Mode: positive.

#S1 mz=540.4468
133.0854:999 133.1004:438 141.0861:258 123.0782:201 125.0958:190[C8H13O+] 159.1167:183[C12H15+] 181.0994:167 160.1187:122 183.1160:121[C14H15+] 197.1331:119 303.1411:95 114.0985:87 339.3004:75 171.0781:62 207.0253:52 155.0874:48 165.0877:38
Call: Tentative composition C28H62NO8+. tR 14.8 min.
Candidates for C28H58O8 [M+NH4]+, with the chance of each: CCCCCCCCCCCCCCOCCOCCOCCOCCOCCOCCOCCO 37%; other 63%

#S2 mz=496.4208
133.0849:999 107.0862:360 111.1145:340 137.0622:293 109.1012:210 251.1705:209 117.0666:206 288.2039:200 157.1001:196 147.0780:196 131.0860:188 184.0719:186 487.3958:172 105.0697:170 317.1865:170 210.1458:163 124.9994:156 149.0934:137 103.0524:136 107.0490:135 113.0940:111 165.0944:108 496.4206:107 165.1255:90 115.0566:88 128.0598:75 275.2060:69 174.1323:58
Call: Tentative composition C26H58NO7+. tR 14.8 min.

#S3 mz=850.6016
211.1439:999[C11H19N2O2+] 296.1960:930[C15H26N3O3+] 365.2785:419[C21H37N2O3+] 183.1488:348[C10H19N2O+] 424.2538:203 583.3794:200 270.1792:160[C13H24N3O3+] 271.1637:119[C13H23N2O4+] 478.3630:109[C27H48N3O4+] 288.1903:86[C13H26N3O4+] 214.1180:72[C9H16N3O3+] 268.2255:50[C16H30NO2+] 313.2221:39 379.2332:36 563.4163:27 406.2426:24 268.2010:21 229.1549:20
Call: Tentatively Halovir J, CCCCCCCCCCCC(=O)NC(C)(C)C(=O)N1CCCC1C(=O)NC(CC(C)C)C(=O)NC(C)(C)C(=O)NC(CCC(N)=O)C(=O)NC(COC(C)=O)CC(C)C or a related isomer (C44H79N7O9, [M+H]+). Likely class: Polypeptides. tR 14.9 min.
Candidates for C44H79N7O9 [M+H]+, with the chance of each: Halovir J, CCCCCCCCCCCC(=O)NC(C)(C)C(=O)N1CCCC1C(=O)NC(CC(C)C)C(=O)NC(C)(C)C(=O)NC(CCC(N)=O)C(=O)NC(COC(C)=O)CC(C)C 12%; other 88%

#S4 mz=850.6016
296.1956:999[C15H26N3O3+] 211.1436:961[C11H19N2O2+] 365.2781:396[C21H37N2O3+] 183.1490:314[C10H19N2O+] 424.2537:216 583.3791:185 270.1796:157[C13H24N3O3+] 271.1645:119 478.3619:91[C27H48N3O4+] 288.1898:88[C13H26N3O4+] 214.1182:68[C9H16N3O3+] 313.2229:43[C15H29N4O3+] 268.2253:39 563.4132:39 356.2152:36 373.2465:30 160.1331:26 396.2610:24 523.3583:21 210.1574:20
Call: Tentatively Halovir J, CCCCCCCCCCCC(=O)NC(C)(C)C(=O)N1CCCC1C(=O)NC(CC(C)C)C(=O)NC(C)(C)C(=O)NC(CCC(N)=O)C(=O)NC(COC(C)=O)CC(C)C or a related isomer (C44H79N7O9, [M+H]+). Likely class: Polypeptides. tR 14.9 min.
Candidates for C44H79N7O9 [M+H]+, with the chance of each: Halovir J, CCCCCCCCCCCC(=O)NC(C)(C)C(=O)N1CCCC1C(=O)NC(CC(C)C)C(=O)NC(C)(C)C(=O)NC(CCC(N)=O)C(=O)NC(COC(C)=O)CC(C)C 12%; other 88%

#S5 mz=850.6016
211.1444:999[C11H19N2O2+] 296.1953:902[C15H26N3O3+] 183.1491:455[C10H19N2O+] 424.2545:302 365.2792:265[C21H37N2O3+] 583.3763:136[C28H51N6O7+] 270.1777:130[C8H24N5O5+] 268.2236:102[C12H26N7+] 277.2165:84[C18H29O2+] 149.0941:82 373.2433:76[C17H33N4O5+] 214.1182:73[C9H16N3O3+] 189.0543:73[C11H9O3+] 478.3632:72[C27H48N3O4+] 160.1332:68[C8H18NO2+] 184.0716:60[C7H10N3O3+] 379.2300:55 284.0863:55 209.1155:54[C12H17O3+] 271.1646:51 101.0684:47 139.1112:46[C9H15O+] 111.0781:44 203.0510:43 566.3452:41 300.1069:39 288.1864:39 203.1438:38
Call: Tentatively Halovir J, CCCCCCCCCCCC(=O)NC(C)(C)C(=O)N1CCCC1C(=O)NC(CC(C)C)C(=O)NC(C)(C)C(=O)NC(CCC(N)=O)C(=O)NC(COC(C)=O)CC(C)C or a related isomer (C44H79N7O9, [M+H]+). Likely class: Polypeptides. tR 14.9 min.
Candidates for C44H79N7O9 [M+H]+, with the chance of each: Halovir J, CCCCCCCCCCCC(=O)NC(C)(C)C(=O)N1CCCC1C(=O)NC(CC(C)C)C(=O)NC(C)(C)C(=O)NC(CCC(N)=O)C(=O)NC(COC(C)=O)CC(C)C 12%; other 88%

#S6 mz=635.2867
575.2637:999[C35H35N4O4+] 635.2833:273[precursor] 547.2689:257[C34H35N4O3+] 607.2911:153[C36H39N4O5+] 487.2128:132 547.2346:123[C33H31N4O4+] 475.2140:115 447.2157:94 135.1154:92[C10H15+] 561.2479:90[C34H33N4O4+] 607.2490:82 501.2235:79[C31H33O6+] 109.0992:78 519.2388:67[C32H31N4O3+] 474.2017:66[C27H28N3O5+] 119.0839:60 105.0695:58[C8H9+] 151.0753:57[C9H11O2+] 123.1166:57[C9H15+] 473.2293:54 187.1472:54[C14H19+] 123.0793:52[C8H11O+] 579.2571:45[C34H35N4O5+] 460.1815:43 137.0581:43 531.2436:40 433.2004:39 221.1412:39
Call: Tentative composition C37H39N4O6+. tR 15.0 min.

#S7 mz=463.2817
355.2232:999[C21H32NaO3+] 463.2805:893[precursor] 107.0850:595[C8H11+] 171.1141:296 149.1321:261[C11H17+] 189.1631:255[C14H21+] 202.0972:239[C13H14O2+•] 119.0839:213 175.1450:136 159.1128:131 109.1011:128[C8H13+] 109.0620:101[C5H10NaO+] 187.1472:97[C14H19+] 135.1142:96 363.2899:95 389.3210:76 145.0988:75 173.1323:53[C13H17+] 209.1297:46 139.0032:43 133.1066:40 358.2821:36 158.1073:34 161.1383:30 213.1636:27 153.0919:26
Call: C28H40NaO4+; most likely C28H40O4 as [M+Na]+. No structure assigned. Another ion of the same compound would help confirm this. tR 15.1 min.

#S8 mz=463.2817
355.2230:999[C21H32NaO3+] 463.2800:498[precursor] 131.0457:404[C7H8NaO+] 145.1016:360[C11H13+] 163.1477:183[C12H19+] 117.0671:179 297.0744:171 121.0998:167 143.0849:166[C11H11+] 281.8013:149 195.1143:148 139.0911:144 123.1134:139 267.1397:129 157.1001:125[C12H13+] 109.1012:122[C8H13+] 180.0925:119[C14H12+•] 171.1140:117 289.2139:102 213.1220:96 235.1656:93[C13H24NaO2+] 403.3179:89 129.0712:87 133.1005:84 133.1333:78 130.0707:75 137.0581:67 159.0823:64
Call: C28H40NaO4+; most likely C28H40O4 as [M+Na]+. No structure assigned. Another ion of the same compound would help confirm this. tR 15.1 min.

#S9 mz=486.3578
149.1320:999[C11H17+] 109.0635:441[C7H9O+] 107.0852:333[C8H11+] 109.1010:301[C8H13+] 121.1008:259 173.0949:204[C12H13O+] 119.0842:193[C9H11+] 315.2327:147 227.1447:144 145.1007:123[C11H13+] 131.0834:121 135.1143:120 163.1469:118[C12H19+] 147.1157:114[C11H15+] 123.1167:112[C9H15+] 189.0913:109[C12H13O2+] 191.1044:86 143.0844:83[C11H11+] 147.0782:80 151.0748:80[C9H11O2+] 213.1271:78[C15H17O+] 157.1004:78[C12H13+] 105.0698:76[C8H9+] 199.1482:72[C15H19+] 128.0713:70 111.1176:63 185.1331:63 173.1323:62[C13H17+]
Call: Tentative composition C30H48NO4+. tR 15.1 min.

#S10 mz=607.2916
607.2903:999[precursor] 533.2531:884[C33H33N4O3+] 535.2684:545[C33H35N4O3+] 460.2235:95 461.2339:91[C30H29N4O+] 447.2141:75 473.2334:67 519.2371:55[C32H31N4O3+] 489.2603:47 145.0998:43[C11H13+] 123.1169:38[C9H15+] 487.2473:37 517.2563:34 506.2287:29 491.2441:29 432.2294:28 505.2206:27 176.1523:26 131.0867:25 434.2451:24 152.1141:23 459.2141:23 561.2465:23 433.2002:22 579.2971:22 315.1958:21 275.1993:21 109.0616:20
Call: Tentative composition C36H39N4O5+. tR 15.1 min.
Candidates for C36H38N4O5 [M+H]+, with the chance of each: C=Cc1c(C)c2cc3[nH]c(c(C)c3C=C)c(=O)c3nc(cc4[nH]c(cc1[nH]2)c(C)c4CCC(=O)OC)C(CCC(=O)OC)=C3C 25%; other 75%

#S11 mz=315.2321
105.0698:999[C8H9+] 119.0846:606[C9H11+] 107.0850:491[C8H11+] 143.0853:296[C11H11+] 145.0999:259[C11H13+] 115.0518:257 121.1003:187 147.1159:165[C11H15+] 109.0269:140 129.0685:123[C10H9+] 156.0921:113[C12H12+•] 121.0650:112[C8H9O+] 171.0785:108 199.1135:107 161.0595:107[C10H9O2+] 169.1022:100 145.0627:96 131.0850:96[C10H11+] 127.0542:91[C10H7+] 197.0952:89 117.0673:86 171.1184:81 170.1026:79 155.0839:72 131.0512:70 123.0816:67 133.0647:64[C9H9O+] 157.1005:63[C12H13+]
Call: C21H31O2+; most likely C21H30O2 as [M+H]+. No structure assigned. tR 15.1 min.

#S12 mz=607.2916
607.2892:999[precursor] 533.2523:861[C33H33N4O3+] 535.2684:533[C33H35N4O3+] 460.2245:113[C32H30NO2+] 461.2295:106 506.2274:43 447.2146:41 519.2372:40[C32H31N4O3+] 431.1822:38 133.1014:37 459.2125:37[C29H31O5+] 578.2468:33 563.2963:33 507.2710:32 473.2353:29 476.2570:27 579.2909:26 107.0851:26 171.1139:26 119.0861:24 434.2442:24 505.2180:23 135.1170:22 275.1992:21 547.2327:20 518.2289:20 138.1365:19 149.1311:18
Call: Tentative composition C36H39N4O5+. tR 15.1 min.
Candidates for C36H38N4O5 [M+H]+, with the chance of each: C=Cc1c(C)c2cc3[nH]c(c(C)c3C=C)c(=O)c3nc(cc4[nH]c(cc1[nH]2)c(C)c4CCC(=O)OC)C(CCC(=O)OC)=C3C 25%; other 75%

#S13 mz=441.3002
107.0852:999[C8H11+] 149.1318:664[C11H17+] 109.0650:577[C7H9O+] 109.1004:460[C8H13+] 121.0999:426 119.0846:386[C9H11+] 105.0697:374[C8H9+] 133.1012:364 145.1012:295[C11H13+] 147.1162:293[C11H15+] 123.1163:231[C9H15+] 135.1168:221[C10H15+] 159.1171:179[C12H15+] 131.0858:176[C10H11+] 157.1003:137[C12H13+] 125.0960:127[C8H13O+] 161.1304:126 173.1323:101[C13H17+] 315.2313:91[C21H31O2+] 191.1049:79[C12H15O2+] 163.1463:77 185.1308:76[C14H17+] 143.0854:76[C11H11+] 199.1460:66 187.1486:62[C14H19+] 135.0782:56 173.0950:53[C12H13O+] 177.0898:51[C11H13O2+]
Call: C28H41O4+; most likely C28H40O4 as [M+H]+. No structure assigned. tR 15.1 min.

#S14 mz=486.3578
149.1316:999[C11H17+] 315.2303:592[C21H31O2+] 107.0850:571[C8H11+] 145.1018:508 109.0644:442[C7H9O+] 121.1011:372 135.1154:350[C10H15+] 199.1480:286[C15H19+] 133.1006:269 163.1472:267[C12H19+] 131.0846:258[C10H11+] 213.1245:227 245.1515:184[C16H21O2+] 196.1407:158 123.1164:154[C9H15+] 231.1355:144 191.1068:142[C12H15O2+] 215.1416:142[C15H19O+] 171.1139:142 147.1177:135 139.1098:118 133.0646:115[C9H9O+] 173.0952:109[C12H13O+] 157.1001:107[C12H13+] 143.0847:105[C11H11+] 185.1287:101 175.1122:99[C12H15O+] 109.1012:94[C8H13+]
Call: Tentative composition C30H48NO4+. tR 15.2 min.

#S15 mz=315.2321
107.0849:999[C8H11+] 105.0696:957[C8H9+] 119.0844:714[C9H11+] 129.0687:545[C10H9+] 145.1010:502[C11H13+] 128.0599:388 117.0667:382 149.1315:313[C11H17+] 172.0873:272[C12H12O+•] 147.1157:259[C11H15+] 121.1021:240 131.0862:238 109.0283:237[C6H5O2+] 135.0801:227[C9H11O+] 143.0841:201[C11H11+] 109.0981:182 175.1488:180 142.0783:174 146.0698:150 165.0677:138 169.1033:132 174.0621:124 145.0638:113[C10H9O+] 159.1172:104[C12H15+] 111.0815:80 119.0499:75 115.0554:63 185.1340:44
Call: C21H31O2+; most likely C21H30O2 as [M+H]+. No structure assigned. tR 15.2 min.

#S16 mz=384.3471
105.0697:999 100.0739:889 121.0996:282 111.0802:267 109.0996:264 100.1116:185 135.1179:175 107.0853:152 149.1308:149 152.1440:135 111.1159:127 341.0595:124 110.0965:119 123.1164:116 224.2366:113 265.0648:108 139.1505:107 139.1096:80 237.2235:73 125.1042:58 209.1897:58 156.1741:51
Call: The ion is C23H46NO3+. tR 15.2 min.

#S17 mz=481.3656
159.1168:999[C12H15+] 107.0855:721[C8H11+] 481.3636:699[precursor] 133.1001:531 135.1175:411 121.0994:401 128.0607:325[C10H8+•] 134.1037:312 213.0929:290 185.1003:284 120.0874:281 201.1629:273[C15H21+] 109.0636:264[C7H9O+] 123.0781:256[C6H12NaO+] 235.1020:233 291.2163:230 197.1283:226 137.1310:223 199.1469:212[C15H19+] 157.1001:194[C12H13+] 151.0370:192[C6H8NaO3+] 182.0836:191 119.0839:158 249.1289:152 131.0844:142[C10H11+] 123.0436:131[C7H7O2+] 190.1660:125 451.2656:122
Call: C30H50NaO3+; most likely C30H50O3 as [M+Na]+. No structure assigned. Another ion of the same compound would help confirm this. tR 15.2 min.

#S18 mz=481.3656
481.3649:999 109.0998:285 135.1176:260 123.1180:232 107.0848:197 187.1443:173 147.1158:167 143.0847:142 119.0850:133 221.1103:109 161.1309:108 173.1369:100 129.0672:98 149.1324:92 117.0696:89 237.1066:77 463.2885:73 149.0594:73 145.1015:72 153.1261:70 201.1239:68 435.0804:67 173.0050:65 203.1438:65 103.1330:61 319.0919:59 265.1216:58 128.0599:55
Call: The ion is C30H50NaO3+. Another ion of the same compound would help confirm this. tR 15.3 min.

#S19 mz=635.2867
575.2637:999[C35H35N4O4+] 635.2849:160[precursor] 337.2340:112 547.2662:102 474.2003:84[C27H28N3O5+] 107.0848:74[C8H11+] 519.2399:72[C32H31N4O3+] 475.2099:68 446.2059:60[C26H28N3O4+] 607.2891:58[C36H39N4O5+] 121.1001:56 547.2318:49[C33H31N4O4+] 133.0990:46 123.1164:44[C9H15+] 119.0839:44 501.2270:40 191.1406:37 431.2175:36 445.2051:36 127.1110:33 137.1310:31 491.2426:31 419.2260:31 145.1015:30 461.2271:30 141.0709:29 274.2508:27 297.1817:27
Call: Tentative composition C37H39N4O6+. tR 15.3 min.

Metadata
Organism or sample type: Oldenlandia diffusa
Acquired on: 6545 Q-TOF LC/MS
Preparation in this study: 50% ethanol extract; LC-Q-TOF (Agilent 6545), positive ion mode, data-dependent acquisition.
Material: herbal medicine (traditional Chinese medicine) extract
Extract: 50% ethanol
Dataset: TCM BHSSC 50% EtOH extract Positive ion data
Keywords: TCM, 50% EtOH extract
